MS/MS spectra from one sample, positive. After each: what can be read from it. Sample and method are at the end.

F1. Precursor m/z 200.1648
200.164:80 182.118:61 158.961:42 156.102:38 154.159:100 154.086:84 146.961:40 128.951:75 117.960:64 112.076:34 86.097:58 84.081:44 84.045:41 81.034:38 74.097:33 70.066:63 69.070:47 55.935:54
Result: Likely formula C11H21NO2 ([M+H]+, ion C11H22NO2+). RT = 351 s.
Peak assignments: 69.070 = C5H9+ | 70.066 = C4H8N+ | 74.097 = C4H12N+ | 81.034 = C5H5O+ | 84.045 = C4H6NO+ | 84.081 = C5H10N+ | 86.097 = C5H12N+ | 112.076 = C6H10NO+ | 154.159 = C10H20N+ | 156.102 = C8H14NO2+ | 200.164 = C11H22NO2+ precursor

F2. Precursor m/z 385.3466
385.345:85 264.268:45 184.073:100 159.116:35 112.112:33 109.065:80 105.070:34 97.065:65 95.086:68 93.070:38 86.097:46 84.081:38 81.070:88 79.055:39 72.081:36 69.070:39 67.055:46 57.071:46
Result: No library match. Formula: undetermined. Low-mass fragments fit 159.116 C12H15+, 112.112 C7H14N+, 105.070 C8H9+, 97.065 C6H9O+, 95.086 C7H11+, 93.070 C7H9+, 86.097 C5H12N+, 84.081 C5H10N+, 81.070 C6H9+, 79.055 C6H7+, 72.081 C4H10N+, 69.070 C5H9+, 67.055 C5H7+, 57.071 C4H9+. Often a marker: 84.081 (lysine or pipecolate immonium); isomers are possible. RT = 353 s

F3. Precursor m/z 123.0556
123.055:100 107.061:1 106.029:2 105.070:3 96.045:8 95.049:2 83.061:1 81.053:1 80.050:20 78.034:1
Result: Likely Nicotinamide, NC(=O)c1cccnc1 or a close isomer (C6H6N2O, [M+H]+). Likely class: Pyridines and derivatives. RT = 350 s.
Peak assignments: 78.034 = C5H4N+ | 80.050 = C5H6N+ | 96.045 = C5H6NO+ | 106.029 = C6H4NO+ | 123.055 = C6H7N2O+ precursor
Structure candidates for C6H6N2O [M+H]+, most likely first: Nicotinamide, NC(=O)c1cccnc1: 48% | other: 52%

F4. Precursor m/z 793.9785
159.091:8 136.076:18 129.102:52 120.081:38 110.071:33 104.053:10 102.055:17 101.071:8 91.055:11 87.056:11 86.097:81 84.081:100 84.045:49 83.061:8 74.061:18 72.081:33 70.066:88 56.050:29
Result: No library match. Formula: undetermined. Low-mass fragments fit 159.091 C10H11N2+, 120.081 C8H10N+, 110.071 C5H8N3+, 102.055 C4H8NO2+, 101.071 C4H9N2O+, 91.055 C7H7+, 87.056 C3H7N2O+, 86.097 C5H12N+, 84.081 C5H10N+, 84.045 C4H6NO+, 83.061 C4H7N2+, 74.061 C3H8NO+, 72.081 C4H10N+, 70.066 C4H8N+, 56.050 C3H6N+. Often a marker: 120.081 (phenylalanine immonium), 110.071 (histidine immonium), 84.081 (lysine or pipecolate immonium); isomers are possible. RT = 352 s

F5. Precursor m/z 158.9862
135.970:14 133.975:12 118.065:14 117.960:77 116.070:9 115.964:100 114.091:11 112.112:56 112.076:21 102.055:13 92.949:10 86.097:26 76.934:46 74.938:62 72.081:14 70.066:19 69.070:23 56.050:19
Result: Reads as inorganic or metal-containing ion. This scan alone may not settle the call. RT = 350 s

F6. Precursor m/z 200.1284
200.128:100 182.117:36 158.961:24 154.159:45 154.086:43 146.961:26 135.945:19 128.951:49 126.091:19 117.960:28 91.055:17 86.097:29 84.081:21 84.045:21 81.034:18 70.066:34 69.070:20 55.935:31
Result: Likely formula C10H17NO3 ([M+H]+, ion C10H18NO3+). RT = 352 s.
Peak assignments: 69.070 = C5H9+ | 70.066 = C4H8N+ | 81.034 = C5H5O+ | 84.045 = C4H6NO+ | 84.081 = C5H10N+ | 86.097 = C5H12N+ | 91.055 = C7H7+ | 126.091 = C7H12NO+ | 154.086 = C8H12NO2+ | 182.117 = C10H16NO2+ | 200.128 = C10H18NO3+ precursor

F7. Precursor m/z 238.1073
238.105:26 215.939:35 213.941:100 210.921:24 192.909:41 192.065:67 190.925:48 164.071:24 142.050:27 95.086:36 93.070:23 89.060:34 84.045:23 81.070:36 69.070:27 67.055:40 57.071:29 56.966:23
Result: The ion is C12H16NO4+. RT = 353 s.
Peak assignments: 57.071 = C4H9+ | 67.055 = C5H7+ | 69.070 = C5H9+ | 81.070 = C6H9+ | 84.045 = C4H6NO+ | 89.060 = C4H9O2+ | 93.070 = C7H9+ | 95.086 = C7H11+ | 142.050 = C6H8NO3+ | 164.071 = C9H10NO2+ | 192.065 = C10H10NO3+

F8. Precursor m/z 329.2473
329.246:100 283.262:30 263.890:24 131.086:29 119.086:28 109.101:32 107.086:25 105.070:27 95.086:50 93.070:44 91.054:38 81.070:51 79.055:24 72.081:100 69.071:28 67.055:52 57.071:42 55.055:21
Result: The ion is C22H33O2+. RT = 349 s.
Peak assignments: 55.055 = C4H7+ | 57.071 = C4H9+ | 67.055 = C5H7+ | 69.071 = C5H9+ | 79.055 = C6H7+ | 81.070 = C6H9+ | 91.054 = C7H7+ | 93.070 = C7H9+ | 95.086 = C7H11+ | 105.070 = C8H9+ | 107.086 = C8H11+ | 109.101 = C8H13+ | 119.086 = C9H11+ | 131.086 = C10H11+ | 329.246 = C22H33O2+ precursor

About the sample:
Organism: Mus musculus
Acquired on: Q Exactive Plus
Preparation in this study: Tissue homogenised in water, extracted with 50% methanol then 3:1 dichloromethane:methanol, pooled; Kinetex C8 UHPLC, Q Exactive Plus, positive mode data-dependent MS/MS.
Time: 17 days after infection
Strain: C3H/HeJ
Material: oesophagus
Health: acute Chagas disease
Method: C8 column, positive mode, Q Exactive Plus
Treatment: infected, vehicle (water)
Study: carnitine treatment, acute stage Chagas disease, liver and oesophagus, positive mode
